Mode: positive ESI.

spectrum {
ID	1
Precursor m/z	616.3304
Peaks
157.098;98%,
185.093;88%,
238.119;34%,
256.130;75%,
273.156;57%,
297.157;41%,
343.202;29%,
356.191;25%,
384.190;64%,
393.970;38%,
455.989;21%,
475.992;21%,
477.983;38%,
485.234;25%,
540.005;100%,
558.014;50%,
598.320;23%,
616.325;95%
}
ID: Losses from the precursor: H2O to 598.320. Small ions: 157.098 C7H13N2O2+. Formula: undetermined. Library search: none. Elutes at 2.8 min.

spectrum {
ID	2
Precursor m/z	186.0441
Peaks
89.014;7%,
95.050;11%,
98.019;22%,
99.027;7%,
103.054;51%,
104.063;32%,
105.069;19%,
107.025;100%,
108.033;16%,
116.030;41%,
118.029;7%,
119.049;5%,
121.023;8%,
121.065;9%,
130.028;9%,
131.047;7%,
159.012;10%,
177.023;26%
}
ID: Small ions: 121.065 C8H9O+, 95.050 C6H7O+. Formula: undetermined. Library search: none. Elutes at 3.1 min.

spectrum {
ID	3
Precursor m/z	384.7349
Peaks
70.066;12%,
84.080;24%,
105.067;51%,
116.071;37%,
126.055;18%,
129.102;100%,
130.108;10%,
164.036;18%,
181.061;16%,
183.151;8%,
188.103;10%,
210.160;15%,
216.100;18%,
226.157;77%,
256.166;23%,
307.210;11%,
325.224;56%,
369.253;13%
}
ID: Small ions: 126.055 C6H8NO2+, 116.071 C5H10NO2+, 105.067 C3H9N2O2+, 84.080 C5H10N+, 70.066 C4H8N+. Formula: undetermined. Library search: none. Elutes at 3.3 min.

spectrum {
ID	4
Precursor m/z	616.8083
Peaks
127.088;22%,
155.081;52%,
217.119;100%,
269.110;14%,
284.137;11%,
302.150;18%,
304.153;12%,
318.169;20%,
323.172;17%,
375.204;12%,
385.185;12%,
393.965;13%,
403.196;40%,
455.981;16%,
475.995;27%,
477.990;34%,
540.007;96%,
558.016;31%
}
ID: Small ions: 155.081 C7H11N2O2+. Formula: undetermined. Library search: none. Elutes at 3.4 min.

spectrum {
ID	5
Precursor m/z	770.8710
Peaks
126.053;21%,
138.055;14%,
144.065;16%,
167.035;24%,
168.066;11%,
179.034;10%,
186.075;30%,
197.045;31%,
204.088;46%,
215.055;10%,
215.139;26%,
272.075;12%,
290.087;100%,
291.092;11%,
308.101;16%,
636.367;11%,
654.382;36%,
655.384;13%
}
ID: Small ions: 168.066 C8H10NO3+, 144.065 C6H10NO3+, 138.055 C7H8NO2+. Formula: undetermined. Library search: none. Elutes at 3.6 min.

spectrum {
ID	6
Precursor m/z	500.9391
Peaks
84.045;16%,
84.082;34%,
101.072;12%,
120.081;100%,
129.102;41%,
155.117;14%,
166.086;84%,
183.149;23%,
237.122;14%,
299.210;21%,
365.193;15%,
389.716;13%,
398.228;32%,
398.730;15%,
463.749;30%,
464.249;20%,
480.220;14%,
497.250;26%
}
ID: Small ions: 120.081 C8H10N+, 84.045 C4H6NO+. Formula: undetermined. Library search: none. Elutes at 3.8 min.

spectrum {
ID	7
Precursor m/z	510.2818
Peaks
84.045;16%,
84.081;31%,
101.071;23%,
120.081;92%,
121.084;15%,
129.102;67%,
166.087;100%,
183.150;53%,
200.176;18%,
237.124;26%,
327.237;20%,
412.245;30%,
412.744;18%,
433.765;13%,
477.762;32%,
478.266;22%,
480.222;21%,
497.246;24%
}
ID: Small ions: 120.081 C8H10N+, 101.071 C4H9N2O+, 84.081 C5H10N+, 84.045 C4H6NO+. Ranked ion formulas (unconfirmed): C25H40N3O8+ (score 0.17, explains 67%). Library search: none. Elutes at 3.8 min.

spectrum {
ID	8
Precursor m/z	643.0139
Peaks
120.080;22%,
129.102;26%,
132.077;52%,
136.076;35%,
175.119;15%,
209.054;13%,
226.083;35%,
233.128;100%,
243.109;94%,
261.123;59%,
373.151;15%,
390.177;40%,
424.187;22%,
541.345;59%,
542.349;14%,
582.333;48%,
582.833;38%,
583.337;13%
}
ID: Small ions: 136.076 C8H10NO+, 120.080 C8H10N+. Formula: undetermined. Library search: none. Elutes at 4.1 min.

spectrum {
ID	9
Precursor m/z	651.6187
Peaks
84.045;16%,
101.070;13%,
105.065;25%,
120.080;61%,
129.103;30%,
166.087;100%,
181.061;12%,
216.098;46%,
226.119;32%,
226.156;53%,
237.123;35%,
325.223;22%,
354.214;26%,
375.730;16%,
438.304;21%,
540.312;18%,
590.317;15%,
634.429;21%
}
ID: Small ions: 129.103 C6H13N2O+, 120.080 C8H10N+, 105.065 C3H9N2O2+. Formula: undetermined. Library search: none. Elutes at 4.1 min.

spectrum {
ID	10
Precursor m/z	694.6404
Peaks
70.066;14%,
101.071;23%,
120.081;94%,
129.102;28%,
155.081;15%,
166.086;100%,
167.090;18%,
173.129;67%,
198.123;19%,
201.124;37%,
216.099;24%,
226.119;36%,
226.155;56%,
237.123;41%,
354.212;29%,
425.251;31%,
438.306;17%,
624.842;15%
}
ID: Small ions: 173.129 C8H17N2O2+, 120.081 C8H10N+, 101.071 C4H9N2O+. Formula: undetermined. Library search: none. Elutes at 4.1 min.

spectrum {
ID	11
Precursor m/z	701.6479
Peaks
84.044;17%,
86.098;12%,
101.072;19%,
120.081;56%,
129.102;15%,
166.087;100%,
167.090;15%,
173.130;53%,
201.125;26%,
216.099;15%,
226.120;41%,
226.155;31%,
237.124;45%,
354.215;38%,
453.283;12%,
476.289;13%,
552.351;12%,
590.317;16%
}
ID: Small ions: 166.087 C9H12NO2+, 120.081 C8H10N+, 101.072 C4H9N2O+, 84.044 C4H6NO+. Formula: undetermined. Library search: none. Elutes at 4.2 min.

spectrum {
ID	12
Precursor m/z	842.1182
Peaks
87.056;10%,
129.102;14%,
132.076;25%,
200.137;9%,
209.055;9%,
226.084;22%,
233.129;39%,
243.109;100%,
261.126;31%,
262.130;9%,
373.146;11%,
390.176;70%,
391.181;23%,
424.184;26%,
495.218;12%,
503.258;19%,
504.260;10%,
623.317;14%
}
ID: Small ions: 87.056 C3H7N2O+. Formula: undetermined. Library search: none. Elutes at 4.3 min.

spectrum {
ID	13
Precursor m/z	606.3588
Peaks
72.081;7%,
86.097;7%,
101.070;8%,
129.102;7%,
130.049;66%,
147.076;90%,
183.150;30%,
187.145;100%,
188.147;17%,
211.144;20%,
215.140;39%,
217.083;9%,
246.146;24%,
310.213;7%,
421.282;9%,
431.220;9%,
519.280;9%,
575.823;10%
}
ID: Small ions: 129.102 C6H13N2O+, 101.070 C4H9N2O+, 72.081 C4H10N+. Formula: undetermined. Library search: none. Elutes at 4.6 min.

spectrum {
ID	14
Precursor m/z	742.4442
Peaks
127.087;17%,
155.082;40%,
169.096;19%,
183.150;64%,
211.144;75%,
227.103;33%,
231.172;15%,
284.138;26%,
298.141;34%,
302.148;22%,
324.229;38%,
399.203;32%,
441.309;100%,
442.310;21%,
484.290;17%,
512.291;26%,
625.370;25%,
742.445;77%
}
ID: Small ions: 155.082 C7H11N2O2+, 127.087 C6H11N2O+. Formula: undetermined. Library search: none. Elutes at 4.8 min.

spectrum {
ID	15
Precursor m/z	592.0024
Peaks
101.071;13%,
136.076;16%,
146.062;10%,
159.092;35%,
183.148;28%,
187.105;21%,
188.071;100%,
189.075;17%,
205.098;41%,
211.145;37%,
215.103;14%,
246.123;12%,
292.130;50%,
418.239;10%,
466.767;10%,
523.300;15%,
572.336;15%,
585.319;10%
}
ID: Small ions: 159.092 C10H11N2+, 136.076 C8H10NO+, 101.071 C4H9N2O+. Formula: undetermined. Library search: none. Elutes at 4.8 min.

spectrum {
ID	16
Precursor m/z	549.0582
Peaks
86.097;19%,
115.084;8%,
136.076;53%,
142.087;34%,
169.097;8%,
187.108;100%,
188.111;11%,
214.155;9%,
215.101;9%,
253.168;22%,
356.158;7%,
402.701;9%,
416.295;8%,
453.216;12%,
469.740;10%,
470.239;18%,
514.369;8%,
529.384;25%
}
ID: Small ions: 169.097 C8H13N2O2+, 142.087 C7H12NO2+, 136.076 C8H10NO+. Formula: undetermined. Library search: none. Elutes at 5.0 min.

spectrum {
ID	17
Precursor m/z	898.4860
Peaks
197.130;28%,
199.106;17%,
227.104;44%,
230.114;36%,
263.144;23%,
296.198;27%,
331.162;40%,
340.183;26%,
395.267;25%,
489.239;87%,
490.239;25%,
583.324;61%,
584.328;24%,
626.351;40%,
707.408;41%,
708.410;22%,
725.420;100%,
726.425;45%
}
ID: Formula: undetermined. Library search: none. Elutes at 5.0 min.

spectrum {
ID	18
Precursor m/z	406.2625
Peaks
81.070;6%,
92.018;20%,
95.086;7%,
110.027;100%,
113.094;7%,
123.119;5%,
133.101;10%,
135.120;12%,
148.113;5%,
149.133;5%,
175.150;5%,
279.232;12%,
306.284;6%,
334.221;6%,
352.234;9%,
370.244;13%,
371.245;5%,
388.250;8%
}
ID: Small ions: 133.101 C10H13+, 95.086 C7H11+, 81.070 C6H9+. Ranked ion formulas (unconfirmed): C22H37N3O2P+ (score 0.08, explains 47%). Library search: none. Elutes at 5.1 min.

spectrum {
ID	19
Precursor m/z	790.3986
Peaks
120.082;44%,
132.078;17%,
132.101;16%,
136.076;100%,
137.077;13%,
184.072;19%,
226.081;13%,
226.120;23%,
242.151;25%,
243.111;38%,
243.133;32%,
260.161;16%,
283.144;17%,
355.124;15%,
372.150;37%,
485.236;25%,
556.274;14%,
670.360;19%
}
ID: Small ions: 136.076 C8H10NO+. Formula: undetermined. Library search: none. Elutes at 5.1 min.

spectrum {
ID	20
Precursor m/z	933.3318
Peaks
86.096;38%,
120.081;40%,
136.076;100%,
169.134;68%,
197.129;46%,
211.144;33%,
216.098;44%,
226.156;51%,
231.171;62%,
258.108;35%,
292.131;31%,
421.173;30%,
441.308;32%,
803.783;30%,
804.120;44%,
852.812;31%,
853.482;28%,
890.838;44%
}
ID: Small ions: 169.134 C9H17N2O+, 136.076 C8H10NO+, 120.081 C8H10N+, 86.096 C5H12N+. Formula: undetermined. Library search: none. Elutes at 5.2 min.

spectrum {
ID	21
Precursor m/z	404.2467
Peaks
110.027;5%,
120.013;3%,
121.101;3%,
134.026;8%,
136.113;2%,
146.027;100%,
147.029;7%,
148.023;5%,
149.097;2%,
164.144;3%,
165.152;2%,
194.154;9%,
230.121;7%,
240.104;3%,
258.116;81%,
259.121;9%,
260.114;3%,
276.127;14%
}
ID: Ranked ion formulas (unconfirmed): C20H38NO5S+ (score 0.46, explains 70%). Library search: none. Elutes at 5.2 min.

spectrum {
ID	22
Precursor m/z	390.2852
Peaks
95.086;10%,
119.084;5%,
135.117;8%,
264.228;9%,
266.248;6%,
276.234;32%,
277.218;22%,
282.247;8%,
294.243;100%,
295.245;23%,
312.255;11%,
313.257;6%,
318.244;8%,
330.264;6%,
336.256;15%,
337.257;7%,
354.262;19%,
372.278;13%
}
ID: Tentative composition C20H40NO6+. Elutes at 5.4 min.

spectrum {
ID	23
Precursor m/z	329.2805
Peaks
84.081;87% C5H10N+,
85.085;7%,
95.086;7% C7H11+,
101.106;3%,
109.103;6%,
112.077;4%,
129.102;50% C6H13N2O+,
130.086;100% C6H12NO2+,
131.090;5%,
147.113;34% C6H15N2O2+,
148.117;2%,
149.056;4%,
183.176;5%,
200.200;3%,
312.254;3%,
329.280;18% C18H37N2O3+ (precursor)
}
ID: [M+H]+ of C18H36N2O3; a weak lead is Lauroyl Lysine, CCCCCCCCCCCC(=O)NCCCCC(N)C(=O)O or something close to it. Likely class: Carboxylic acids and derivatives. Elutes at 5.6 min.
Ranked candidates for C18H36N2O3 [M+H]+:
- Lauroyl Lysine, CCCCCCCCCCCC(=O)NCCCCC(N)C(=O)O, p=0.61
- Lys-C12:0, CCCCCCCCCCCC(=O)NC(CCCCN)C(=O)O, p=0.10
- other, p=0.29

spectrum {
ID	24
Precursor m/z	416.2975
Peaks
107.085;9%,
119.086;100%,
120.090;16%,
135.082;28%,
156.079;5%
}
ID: Small ions: 119.086 C9H11+, 107.085 C8H11+. Formula: undetermined. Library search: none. Elutes at 6.3 min.

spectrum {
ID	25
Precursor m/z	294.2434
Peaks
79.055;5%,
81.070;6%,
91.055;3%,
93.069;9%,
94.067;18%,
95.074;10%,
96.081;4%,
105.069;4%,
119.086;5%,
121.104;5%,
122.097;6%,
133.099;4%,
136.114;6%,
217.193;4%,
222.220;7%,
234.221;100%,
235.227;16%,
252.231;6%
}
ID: Tentative composition C18H32NO2+. Elutes at 6.6 min.

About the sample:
Source given for the study: food metagenome
Instrument: maXis
Run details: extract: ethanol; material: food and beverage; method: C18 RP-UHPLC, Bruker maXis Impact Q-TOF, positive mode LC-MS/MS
Dataset: Global Foodomics dataset 3500
